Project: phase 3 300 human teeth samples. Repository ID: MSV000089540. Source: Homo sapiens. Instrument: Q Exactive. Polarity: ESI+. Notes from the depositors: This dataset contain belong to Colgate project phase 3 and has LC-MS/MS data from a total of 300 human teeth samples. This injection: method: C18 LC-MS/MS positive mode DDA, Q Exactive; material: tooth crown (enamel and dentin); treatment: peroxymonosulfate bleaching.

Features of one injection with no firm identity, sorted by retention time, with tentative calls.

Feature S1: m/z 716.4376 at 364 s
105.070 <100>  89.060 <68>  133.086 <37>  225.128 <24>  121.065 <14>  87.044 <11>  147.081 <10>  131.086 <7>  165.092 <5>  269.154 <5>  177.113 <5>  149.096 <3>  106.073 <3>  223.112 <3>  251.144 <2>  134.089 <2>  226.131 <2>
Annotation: Assigned ions: 225.128 C16H17O+, 105.070 C8H9+. Best ion formula, uncertain: C40H62NO10+. (p = 0.57)

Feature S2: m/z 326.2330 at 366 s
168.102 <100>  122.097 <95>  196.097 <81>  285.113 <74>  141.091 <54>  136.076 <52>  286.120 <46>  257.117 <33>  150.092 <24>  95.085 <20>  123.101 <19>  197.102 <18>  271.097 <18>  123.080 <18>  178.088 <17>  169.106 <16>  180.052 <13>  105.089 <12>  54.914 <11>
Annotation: Ion C18H32NO4+, likely [M+H]+ of C18H31NO4; structure open. This scan alone may not settle the call. (p = 0.91)

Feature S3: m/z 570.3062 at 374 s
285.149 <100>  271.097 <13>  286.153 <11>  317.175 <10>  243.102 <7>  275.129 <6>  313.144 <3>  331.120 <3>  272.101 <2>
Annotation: Not annotated.
